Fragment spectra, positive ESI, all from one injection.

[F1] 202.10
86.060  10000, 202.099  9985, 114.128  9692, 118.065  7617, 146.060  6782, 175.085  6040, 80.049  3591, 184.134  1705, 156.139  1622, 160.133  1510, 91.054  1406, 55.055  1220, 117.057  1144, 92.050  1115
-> Small ions: 114.128 C7H16N+, 86.060 C4H8NO+, 80.049 C5H6N+, 55.055 C4H7+. Retention 258 s.

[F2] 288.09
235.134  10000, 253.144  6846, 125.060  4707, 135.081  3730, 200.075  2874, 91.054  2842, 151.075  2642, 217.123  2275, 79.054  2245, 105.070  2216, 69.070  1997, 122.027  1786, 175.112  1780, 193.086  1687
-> Small ions: 135.081 C9H11O+, 125.060 C7H9O2+, 105.070 C8H9+, 91.054 C7H7+, 79.054 C6H7+, 69.070 C5H9+. Retention 261 s.

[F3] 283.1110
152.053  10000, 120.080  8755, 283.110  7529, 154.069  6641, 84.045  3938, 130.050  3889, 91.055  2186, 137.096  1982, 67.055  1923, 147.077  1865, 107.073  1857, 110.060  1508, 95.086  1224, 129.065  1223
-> Small ions: 147.077 C5H11N2O3+, 137.096 C9H13O+, 130.050 C5H8NO3+, 110.060 C6H8NO+, 95.086 C7H11+, 91.055 C7H7+, 84.045 C4H6NO+, 67.055 C5H7+. Retention 261 s.

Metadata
Organism: Homo sapiens
MS platform: Q Exactive
Smoking: Smoker
Clinical group: resistant hypertension patients
Extract: chloroform/methanol/water (1:3:1)
Method: pHILIC, Q Exactive, positive mode MS/MS
Material: urine
Project: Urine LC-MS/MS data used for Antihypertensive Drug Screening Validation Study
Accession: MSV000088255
